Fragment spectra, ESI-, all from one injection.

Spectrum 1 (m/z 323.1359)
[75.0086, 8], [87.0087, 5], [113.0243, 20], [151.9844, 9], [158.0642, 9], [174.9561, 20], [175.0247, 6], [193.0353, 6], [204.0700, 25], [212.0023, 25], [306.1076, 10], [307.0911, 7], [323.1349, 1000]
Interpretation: Losses from the precursor: NH3 to 306.1076. Fragments with one fitting formula: 113.0243 C5H5O3-, 87.0087 C3H3O3-, 75.0086 C2H3O3-. Possible markers: 113.0243 (hexuronic acid or hexose fragment). No formula scored well. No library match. Energy setting: 15.

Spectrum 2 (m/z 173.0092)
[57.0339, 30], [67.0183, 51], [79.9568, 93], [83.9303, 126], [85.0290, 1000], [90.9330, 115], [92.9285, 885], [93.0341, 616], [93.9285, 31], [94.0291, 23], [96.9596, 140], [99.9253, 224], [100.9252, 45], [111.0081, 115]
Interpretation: Likely formula C6H6O6 ([M-H]-, ion C6H5O6-). Energy setting: 50.

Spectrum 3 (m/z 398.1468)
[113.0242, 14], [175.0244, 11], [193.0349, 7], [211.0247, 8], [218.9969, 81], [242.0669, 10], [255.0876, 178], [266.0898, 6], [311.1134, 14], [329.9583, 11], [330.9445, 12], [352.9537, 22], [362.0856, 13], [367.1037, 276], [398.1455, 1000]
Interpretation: Losses from the precursor: CH5N to 367.1037. Formula candidates: C18H24NO9-, score 0.66. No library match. Energy setting: 15.

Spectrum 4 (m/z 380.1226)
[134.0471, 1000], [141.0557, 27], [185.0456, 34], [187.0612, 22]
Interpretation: Likely formula C15H19N5O7 ([M-H]-, ion C15H18N5O7-). Energy setting: 40.
Chance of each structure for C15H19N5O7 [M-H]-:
- Nc1ncnc2c1ncn2C1OC(CC(CCC(=O)O)C(=O)O)C(O)C1O (in silico) (11%)
- Nc1ncnc2c1ncn2C1OC(CC(CC(=O)O)CC(=O)O)C(O)C1O (in silico) (5%)
- something else (84%)

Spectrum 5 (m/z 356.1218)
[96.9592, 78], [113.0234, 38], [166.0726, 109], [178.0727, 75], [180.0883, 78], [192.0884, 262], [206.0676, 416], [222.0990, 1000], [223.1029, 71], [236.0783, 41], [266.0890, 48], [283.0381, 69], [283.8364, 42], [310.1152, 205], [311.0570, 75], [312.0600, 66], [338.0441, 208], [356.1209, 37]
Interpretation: Losses from the precursor: CH2O2 to 310.1152. No formula scored well. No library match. Energy setting: 20.

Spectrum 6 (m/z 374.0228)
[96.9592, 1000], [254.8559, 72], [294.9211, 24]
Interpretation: Reads as inorganic or metal-containing ion. Energy setting: 25.

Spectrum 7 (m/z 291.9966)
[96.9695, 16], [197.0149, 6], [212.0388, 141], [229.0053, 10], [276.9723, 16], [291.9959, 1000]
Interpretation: Losses from the precursor: SO3 to 212.0388. Likely formula C9H11NO6S2 ([M-H]-, ion C9H10NO6S2-). Energy setting: 10.

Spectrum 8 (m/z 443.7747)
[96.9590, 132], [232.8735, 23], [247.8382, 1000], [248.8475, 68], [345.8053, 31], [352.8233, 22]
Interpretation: Reads as inorganic or metal-containing ion. Energy setting: 30.

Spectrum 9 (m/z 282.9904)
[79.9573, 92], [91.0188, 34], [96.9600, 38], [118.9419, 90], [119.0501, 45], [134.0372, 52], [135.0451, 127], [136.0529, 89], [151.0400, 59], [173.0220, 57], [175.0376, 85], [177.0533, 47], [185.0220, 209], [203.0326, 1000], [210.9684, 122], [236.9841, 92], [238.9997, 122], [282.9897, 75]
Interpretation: Losses from the precursor: CO2 to 238.9997, SO3 to 203.0326. No formula scored well. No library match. Energy setting: 40.

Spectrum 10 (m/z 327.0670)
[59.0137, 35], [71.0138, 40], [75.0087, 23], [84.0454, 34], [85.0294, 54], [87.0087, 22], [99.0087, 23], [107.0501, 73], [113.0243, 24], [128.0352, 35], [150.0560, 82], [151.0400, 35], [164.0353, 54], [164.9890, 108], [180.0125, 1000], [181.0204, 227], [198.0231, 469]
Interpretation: Losses from the precursor: C5H7NO3 to 198.0231. Likely formula C13H16N2O6S ([M-H]-, ion C13H15N2O6S-). Likely class: Carboxylic acids and derivatives. This scan alone may not settle the call. Energy setting: 40.

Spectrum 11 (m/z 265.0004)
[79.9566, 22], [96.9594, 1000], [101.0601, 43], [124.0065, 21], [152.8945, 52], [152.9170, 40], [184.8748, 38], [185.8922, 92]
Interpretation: Reads as inorganic or metal-containing ion. Energy setting: 50.

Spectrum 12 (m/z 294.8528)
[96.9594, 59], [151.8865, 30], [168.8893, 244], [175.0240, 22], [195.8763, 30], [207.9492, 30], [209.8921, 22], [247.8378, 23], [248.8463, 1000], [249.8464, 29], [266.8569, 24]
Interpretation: Reads as inorganic or metal-containing ion. Energy setting: 20.

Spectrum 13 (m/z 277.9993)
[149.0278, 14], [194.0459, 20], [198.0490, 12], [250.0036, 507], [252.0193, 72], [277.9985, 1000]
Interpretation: Losses from the precursor: CO to 250.0036. Formula candidates: C8H8NO8S-, score 0.19; C10H10Cl2NO4-, score 0.11. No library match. Energy setting: 20.

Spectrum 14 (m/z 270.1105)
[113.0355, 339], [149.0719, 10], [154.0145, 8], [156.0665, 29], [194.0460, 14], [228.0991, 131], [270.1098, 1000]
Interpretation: Losses from the precursor: C2H2O to 228.0991. Tentative composition C11H16N3O5-. Likely class: Carboxylic acids and derivatives. Energy setting: 15.

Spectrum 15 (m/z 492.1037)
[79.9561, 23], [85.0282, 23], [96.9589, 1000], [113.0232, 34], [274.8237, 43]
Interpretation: Reads as inorganic or metal-containing ion. Energy setting: 50.

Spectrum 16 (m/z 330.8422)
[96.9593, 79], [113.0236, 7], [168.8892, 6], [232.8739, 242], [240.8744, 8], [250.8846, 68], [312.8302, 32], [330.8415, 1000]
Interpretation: Reads as inorganic or metal-containing ion. Energy setting: 20.

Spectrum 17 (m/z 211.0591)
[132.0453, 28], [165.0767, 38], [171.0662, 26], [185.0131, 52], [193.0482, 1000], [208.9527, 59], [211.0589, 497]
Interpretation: Losses from the precursor: H2O to 193.0482. Formula candidates: C4H12N4O4P-, score 0.36. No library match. Energy setting: 15.

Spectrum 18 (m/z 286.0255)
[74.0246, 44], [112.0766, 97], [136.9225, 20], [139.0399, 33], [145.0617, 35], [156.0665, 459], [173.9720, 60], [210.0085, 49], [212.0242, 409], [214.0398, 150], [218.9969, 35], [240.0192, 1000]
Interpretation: Losses from the precursor: CH2O2 to 240.0192, C2H2O3 to 212.0242. Formula candidates: C7H12NO9S-, score 0.24. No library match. Energy setting: 30.

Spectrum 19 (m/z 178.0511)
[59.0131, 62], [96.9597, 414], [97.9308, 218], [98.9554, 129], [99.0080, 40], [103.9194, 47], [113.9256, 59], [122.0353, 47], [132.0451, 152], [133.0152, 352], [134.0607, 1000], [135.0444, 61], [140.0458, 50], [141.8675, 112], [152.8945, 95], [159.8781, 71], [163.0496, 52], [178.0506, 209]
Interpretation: Losses from the precursor: CO2 to 134.0607, CH2O2 to 132.0451. The ion is C9H8NO3-. Energy setting: 30.

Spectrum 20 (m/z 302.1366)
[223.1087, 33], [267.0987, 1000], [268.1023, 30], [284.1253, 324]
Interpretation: Losses from the precursor: H2O to 284.1253, H2O + NH3 to 267.0987. Tentatively Asp-Ala-Val, CC(NC(=O)C(N)CC(=O)O)C(=O)NC(C(=O)O)C(C)C or a related isomer (C12H21N3O6, [M-H]-). Likely class: Polypeptides. Energy setting: 20.
Chance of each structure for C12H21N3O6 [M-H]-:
- Asp-Ala-Val, CC(NC(=O)C(N)CC(=O)O)C(=O)NC(C(=O)O)C(C)C (51%)
- Asp-Val-Ala, CC(NC(=O)C(NC(=O)C(N)CC(=O)O)C(C)C)C(=O)O (4%)
- something else (45%)

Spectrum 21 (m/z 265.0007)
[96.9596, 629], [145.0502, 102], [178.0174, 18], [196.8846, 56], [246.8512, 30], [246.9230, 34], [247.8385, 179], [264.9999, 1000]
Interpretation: Reads as inorganic or metal-containing ion. Energy setting: 10.

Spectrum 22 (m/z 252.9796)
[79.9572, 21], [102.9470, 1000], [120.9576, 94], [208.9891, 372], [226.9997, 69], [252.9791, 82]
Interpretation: Reads as inorganic or metal-containing ion. Energy setting: 25.

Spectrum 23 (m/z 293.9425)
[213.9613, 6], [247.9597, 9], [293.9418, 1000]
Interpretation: The ion is C7H5ClN3O4S2-. This scan alone may not settle the call. Energy setting: 20.

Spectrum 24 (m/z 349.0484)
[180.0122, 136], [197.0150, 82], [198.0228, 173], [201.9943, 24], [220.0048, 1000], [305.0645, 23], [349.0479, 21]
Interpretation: Losses from the precursor: C5H7NO3 to 220.0048. Tentative composition C13H14N2NaO6S-. Another ion of the same compound would help confirm this. Energy setting: 25.

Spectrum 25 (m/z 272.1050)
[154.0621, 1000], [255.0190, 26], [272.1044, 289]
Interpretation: Likely O=C(Cc1ccccc1)NC(Cc1cnc[nH]1)C(=O)O (C14H15N3O3, [M-H]-). Energy setting: 15.
Chance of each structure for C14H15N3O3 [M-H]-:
- O=C(Cc1ccccc1)NC(Cc1cnc[nH]1)C(=O)O (89%)
- something else (11%)

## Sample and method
Source given for the study: Homo sapiens
Study: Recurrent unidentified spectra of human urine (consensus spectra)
